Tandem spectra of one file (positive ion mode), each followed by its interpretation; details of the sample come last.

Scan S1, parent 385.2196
79.054 (5) = C6H7+
81.070 (8) = C6H9+
83.086 (23) = C6H11+
89.060 (4) = C4H9O2+
93.070 (8) = C7H9+
95.049 (3) = C6H7O+
95.085 (62) = C7H11+
97.065 (4) = C6H9O+
97.101 (21) = C7H13+
99.044 (3) = C5H7O2+
107.085 (11) = C8H11+
109.065 (3) = C7H9O+
109.101 (16) = C8H13+
111.080 (8) = C7H11O+
119.086 (4) = C9H11+
121.065 (3) = C8H9O+
123.080 (5) = C8H11O+
125.096 (26) = C8H13O+
135.080 (4) = C9H11O+
141.091 (3) = C8H13O2+
157.086 (4) = C8H13O3+
159.101 (5) = C8H15O3+
171.102 (3) = C9H15O3+
175.096 (7) = C8H15O4+
189.112 (16) = C9H17O4+
213.113 (4) = C11H17O4+
227.128 (7) = C12H19O4+
385.220 (100) = C20H33O7+ (precursor)
Annotation: Best ion formula, uncertain: C20H33O7+. This ion alone may not settle the call. (p = 0.75). tR 4.4 min.

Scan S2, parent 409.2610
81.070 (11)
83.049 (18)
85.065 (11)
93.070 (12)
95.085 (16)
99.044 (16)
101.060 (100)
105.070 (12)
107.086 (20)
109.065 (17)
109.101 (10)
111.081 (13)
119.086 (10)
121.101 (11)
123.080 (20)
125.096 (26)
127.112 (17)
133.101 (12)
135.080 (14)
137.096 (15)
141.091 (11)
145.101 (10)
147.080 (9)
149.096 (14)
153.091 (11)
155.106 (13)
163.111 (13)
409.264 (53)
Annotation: Candidate ion formulas, none certain: C20H41O6S+ (100% of fragment height). Top candidate: [M+H]+ of C20H40O6S. If C20H41O6S+: fragments: 163.111 C11H15O+, 155.106 C9H15O2+, 153.091 C9H13O2+, 149.096 C10H13O+, 147.080 C10H11O+, 145.101 C11H13+, 141.091 C8H13O2+, 137.096 C9H13O+, 135.080 C9H11O+, 133.101 C10H13+, 127.112 C8H15O+, 125.096 C8H13O+, 123.080 C8H11O+, 121.101 C9H13+, 119.086 C9H11+, 111.081 C7H11O+, 109.101 C8H13+, 109.065 C7H9O+, 107.086 C8H11+, 105.070 C8H9+, 101.060 C5H9O2+, 99.044 C5H7O2+, 95.085 C7H11+, 93.070 C7H9+, 85.065 C5H9O+, 83.049 C5H7O+, 81.070 C6H9+. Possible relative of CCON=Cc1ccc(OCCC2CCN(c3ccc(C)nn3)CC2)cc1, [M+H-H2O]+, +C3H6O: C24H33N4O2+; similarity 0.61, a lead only. tR 4.4 min.

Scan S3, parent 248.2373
91.054 (71) = C7H7+
156.175 (35) = C10H22N+ loss of C7H8
248.237 (100) = C17H30N+ (precursor)
Annotation: [M]+ of C17H30N; best candidate, uncertain: Benzyl-dimethyl-octylammonium, CCCCCCCC[N+](C)(C)Cc1ccccc1. (p = 0.64). tR 4.4 min.
Possible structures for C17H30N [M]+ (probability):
  Benzyl-dimethyl-octylammonium, CCCCCCCC[N+](C)(C)Cc1ccccc1: 64%
  none of these: 36%

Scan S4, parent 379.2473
81.070 (6) = C6H9+
93.070 (7) = C7H9+
95.086 (9) = C7H11+
97.065 (6) = C6H9O+
99.044 (6) = C5H7O2+
99.081 (5) = C6H11O+
105.070 (7) = C8H9+
107.086 (10) = C8H11+
109.065 (7) = C7H9O+
109.101 (7) = C8H13+
111.081 (5) = C7H11O+
119.086 (6) = C9H11+
121.101 (10) = C9H13+
123.081 (8) = C8H11O+
125.060 (7) = C7H9O2+
125.096 (11) = C8H13O+
127.112 (6) = C8H15O+
133.101 (6) = C10H13+
135.117 (5) = C10H15+
145.102 (6) = C11H13+
147.117 (6) = C11H15+
149.096 (8) = C10H13O+
163.112 (9) = C11H15O+
191.106 (8) = C12H15O2+
209.117 (26) = C12H17O3+
251.125 (14)
361.237 (7) = C22H33O4+ loss of H2O
379.247 (100) = C22H35O5+ (precursor)
Annotation: C22H35O5+; most likely C22H34O5 as [M+H]+. No structure assigned. (p = 0.83). tR 4.5 min.

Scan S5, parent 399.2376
79.054 (9) = C6H7+
81.070 (17) = C6H9+
83.086 (24) = C6H11+
85.065 (5) = C5H9O+
87.044 (4)
89.060 (14) = C4H9O2+
91.054 (9) = C7H7+
93.070 (9) = C7H9+
95.085 (9) = C7H11+
97.101 (74) = C7H13+
99.044 (4)
107.085 (22) = C8H11+
109.101 (100) = C8H13+
111.080 (7) = C7H11O+
119.085 (9) = C9H11+
125.096 (77) = C8H13O+
133.086 (6) = C6H13O3+
135.081 (8) = C9H11O+
137.096 (7) = C9H13O+
143.107 (3)
153.091 (5) = C9H13O2+
155.106 (6) = C9H15O2+
171.101 (10) = C9H15O3+
173.118 (16) = C9H17O3+
189.112 (40) = C9H17O4+
227.128 (19) = C12H19O4+
399.238 (69) = C21H35O7+ (precursor)
Annotation: C21H35O7+; most likely C21H34O7 as [M+H]+. No structure assigned. (p = 0.74). tR 4.6 min.

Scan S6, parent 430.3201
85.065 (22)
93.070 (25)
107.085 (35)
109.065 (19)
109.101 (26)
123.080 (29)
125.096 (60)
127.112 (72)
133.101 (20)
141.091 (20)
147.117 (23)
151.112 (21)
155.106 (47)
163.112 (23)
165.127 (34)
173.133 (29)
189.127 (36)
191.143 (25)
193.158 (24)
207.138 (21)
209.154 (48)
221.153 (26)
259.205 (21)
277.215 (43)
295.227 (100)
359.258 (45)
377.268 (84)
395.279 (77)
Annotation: By mass alone: 173.133 C13H17+, 165.127 C11H17O+, 163.112 C11H15O+, 155.106 C9H15O2+, 151.112 C10H15O+, 147.117 C11H15+, 141.091 C8H13O2+, 133.101 C10H13+, 127.112 C8H15O+, 125.096 C8H13O+, 123.080 C8H11O+, 109.101 C8H13+, 109.065 C7H9O+, 107.085 C8H11+, 93.070 C7H9+, 85.065 C5H9O+. tR 4.6 min.

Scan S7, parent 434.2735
79.054 (4)
80.055 (6)
81.070 (6) = C6H9+
83.086 (13) = C6H11+
89.060 (5) = C4H9O2+
91.054 (3)
93.070 (4)
95.086 (7) = C7H11+
97.101 (36) = C7H13+
107.086 (8) = C8H11+
109.101 (61) = C8H13+
111.080 (5) = C7H11O+
118.945 (3)
119.086 (4)
125.096 (54) = C8H13O+
133.086 (4)
135.081 (6) = C9H11O+
137.096 (7) = C9H13O+
143.107 (4) = C8H15O2+
153.091 (4)
155.107 (10) = C9H15O2+
171.102 (10) = C9H15O3+
173.117 (20) = C9H17O3+
189.112 (42) = C9H17O4+
227.128 (100) = C12H19O4+
229.143 (26) = C12H21O4+
245.138 (31) = C12H21O5+
399.238 (78) = C21H35O7+ loss of H2O + NH3
Annotation: C21H40NO8+; most likely C21H36O8 as [M+NH4]+. No structure assigned. (p = 0.97). tR 4.7 min.

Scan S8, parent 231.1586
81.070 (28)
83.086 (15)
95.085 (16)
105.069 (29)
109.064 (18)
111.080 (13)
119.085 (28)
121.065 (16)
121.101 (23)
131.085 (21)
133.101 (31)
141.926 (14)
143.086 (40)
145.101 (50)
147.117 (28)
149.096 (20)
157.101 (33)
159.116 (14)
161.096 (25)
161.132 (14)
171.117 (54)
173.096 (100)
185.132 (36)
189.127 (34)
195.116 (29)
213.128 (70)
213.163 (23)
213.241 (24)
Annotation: Ion formula C12H23O4+; adduct and structure open. A better scan would help confirm this. tR 4.7 min.

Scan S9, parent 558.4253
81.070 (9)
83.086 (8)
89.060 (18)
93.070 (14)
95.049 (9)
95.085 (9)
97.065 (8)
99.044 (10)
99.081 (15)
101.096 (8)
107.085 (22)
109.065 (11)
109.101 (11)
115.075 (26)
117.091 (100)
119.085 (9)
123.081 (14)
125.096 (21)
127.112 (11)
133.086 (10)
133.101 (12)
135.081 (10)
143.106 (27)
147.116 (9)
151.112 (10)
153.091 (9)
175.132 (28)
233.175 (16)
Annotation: By mass alone: 151.112 C10H15O+, 147.116 C11H15+, 143.106 C8H15O2+, 135.081 C9H11O+, 133.101 C10H13+, 127.112 C8H15O+, 125.096 C8H13O+, 123.081 C8H11O+, 119.085 C9H11+, 117.091 C6H13O2+, 115.075 C6H11O2+, 109.101 C8H13+, 109.065 C7H9O+, 107.085 C8H11+, 101.096 C6H13O+, 99.081 C6H11O+, 99.044 C5H7O2+, 97.065 C6H9O+, 95.085 C7H11+, 95.049 C6H7O+, 93.070 C7H9+, 89.060 C4H9O2+, 83.086 C6H11+, 81.070 C6H9+. tR 4.7 min.

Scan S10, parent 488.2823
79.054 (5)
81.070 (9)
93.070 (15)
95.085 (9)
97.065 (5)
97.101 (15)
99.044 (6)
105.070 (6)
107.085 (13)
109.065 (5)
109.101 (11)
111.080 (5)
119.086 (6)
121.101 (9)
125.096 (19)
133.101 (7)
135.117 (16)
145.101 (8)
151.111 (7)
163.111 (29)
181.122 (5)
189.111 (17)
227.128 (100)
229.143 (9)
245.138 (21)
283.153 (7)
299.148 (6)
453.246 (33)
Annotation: Mass differences fit H2O + NH3 to 453.246. By mass alone: 151.111 C10H15O+, 145.101 C11H13+, 135.117 C10H15+, 133.101 C10H13+, 125.096 C8H13O+, 121.101 C9H13+, 119.086 C9H11+, 109.101 C8H13+, 107.085 C8H11+, 105.070 C8H9+, 99.044 C5H7O2+, 97.101 C7H13+, 95.085 C7H11+, 93.070 C7H9+, 81.070 C6H9+. Candidate ion formulas, none certain: C22H43NNaO9+ (95% of fragment height). tR 4.8 min.

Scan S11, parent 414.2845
85.065 (26) = C5H9O+
93.070 (14) = C7H9+
97.101 (16) = C7H13+
99.044 (20) = C5H7O2+
105.070 (10) = C8H9+
107.085 (19) = C8H11+
109.065 (11) = C7H9O+
111.080 (15) = C7H11O+
123.080 (23) = C8H11O+
125.096 (76) = C8H13O+
133.101 (16) = C10H13+
135.080 (12) = C9H11O+
141.091 (10) = C8H13O2+
149.096 (11) = C10H13O+
151.111 (27) = C10H15O+
159.117 (14) = C12H15+
171.116 (10) = C13H15+
179.106 (13) = C11H15O2+
189.127 (25) = C13H17O+
199.148 (10) = C15H19+
207.138 (29) = C13H19O2+
217.158 (15) = C15H21O+
235.169 (26) = C15H23O2+
253.179 (46) = C15H25O3+
299.200 (19) = C20H27O2+
317.211 (33) = C20H29O3+ loss of C2H11NO3
335.221 (100) = C20H31O4+ loss of C2H9NO2
370.129 (10)
Annotation: Best ion formula, uncertain: C22H40NO6+. A better scan would help confirm this. (p = 0.71). tR 4.8 min.

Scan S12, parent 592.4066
79.054 (7) = C6H7+
81.070 (14) = C6H9+
83.086 (14) = C6H11+
85.065 (6) = C5H9O+
91.054 (5) = C7H7+
93.070 (14) = C7H9+
95.085 (7) = C7H11+
97.101 (35) = C7H13+
107.085 (14) = C8H11+
109.101 (30) = C8H13+
111.080 (6) = C7H11O+
121.101 (6) = C9H13+
125.096 (54) = C8H13O+
135.080 (7) = C9H11O+
149.132 (9) = C11H17+
171.102 (15) = C9H15O3+
173.117 (10) = C9H17O3+
189.112 (58) = C9H17O4+
227.128 (100) = C12H19O4+
229.143 (24) = C12H21O4+
245.138 (59) = C12H21O5+
269.174 (11) = C15H25O4+
277.215 (16) = C18H29O2+
351.253 (6)
399.237 (47)
439.269 (35)
521.348 (11) = C30H49O7+ loss of H9NO3
539.358 (6) = C30H51O8+ loss of 2 H2O + NH3
Annotation: Best ion formula, uncertain: C30H58NO10+. This ion alone may not settle the call. (p = 0.67). tR 4.8 min.

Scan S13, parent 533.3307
79.054 (15) = C6H7+
81.070 (10) = C6H9+
83.086 (72) = C6H11+
93.070 (10) = C7H9+
97.101 (70) = C7H13+
107.085 (32) = C8H11+
111.080 (36) = C7H11O+
125.096 (100) = C8H13O+
129.091 (23) = C7H13O2+
135.081 (11) = C9H11O+
139.075 (12) = C8H11O2+
143.106 (16) = C8H15O2+
153.091 (13) = C9H13O2+
157.086 (17) = C8H13O3+
175.096 (41) = C8H15O4+
189.112 (57) = C9H17O4+
217.143 (29) = C11H21O4+
227.128 (33) = C12H19O4+
231.122 (17) = C11H19O5+
245.138 (27) = C12H21O5+
345.226 (12) = C18H33O6+
355.211 (37) = C19H31O6+
359.242 (15) = C19H35O6+
369.225 (29) = C20H33O6+
373.222 (58) = C19H33O7+
387.237 (37) = C20H35O7+
497.312 (20) = C27H45O8+ loss of 2 H2O
515.321 (34) = C27H47O9+ loss of H2O
Annotation: Best ion formula, uncertain: C27H49O10+. tR 4.8 min.

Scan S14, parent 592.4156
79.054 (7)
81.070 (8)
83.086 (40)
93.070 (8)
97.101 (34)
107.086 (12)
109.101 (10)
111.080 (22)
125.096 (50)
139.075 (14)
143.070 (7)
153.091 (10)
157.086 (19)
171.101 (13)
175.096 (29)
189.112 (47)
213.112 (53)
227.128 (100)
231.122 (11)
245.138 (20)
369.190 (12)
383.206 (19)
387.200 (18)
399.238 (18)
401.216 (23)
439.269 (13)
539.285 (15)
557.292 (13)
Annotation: By mass alone: 171.101 C9H15O3+, 157.086 C8H13O3+, 143.070 C7H11O3+, 125.096 C8H13O+, 111.080 C7H11O+, 109.101 C8H13+, 107.086 C8H11+, 97.101 C7H13+, 93.070 C7H9+, 83.086 C6H11+, 81.070 C6H9+, 79.054 C6H7+. tR 4.9 min.

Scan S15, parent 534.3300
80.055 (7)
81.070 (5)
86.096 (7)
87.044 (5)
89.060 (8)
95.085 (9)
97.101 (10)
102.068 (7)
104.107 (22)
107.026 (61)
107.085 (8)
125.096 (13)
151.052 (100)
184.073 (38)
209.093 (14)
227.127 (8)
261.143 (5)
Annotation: By mass alone: 125.096 C8H13O+, 107.085 C8H11+, 104.107 C5H14NO+, 97.101 C7H13+, 95.085 C7H11+, 89.060 C4H9O2+, 87.044 C4H7O2+, 86.096 C5H12N+, 81.070 C6H9+. tR 4.9 min.

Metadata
Study organism: Homo sapiens
Mass spectrometer: Q Exactive
Study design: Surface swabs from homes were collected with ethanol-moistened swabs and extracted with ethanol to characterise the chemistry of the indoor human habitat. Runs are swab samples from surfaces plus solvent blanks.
Extract: ethanol
Setting: house
Material: surface swab
Study: Homechem LCMS data
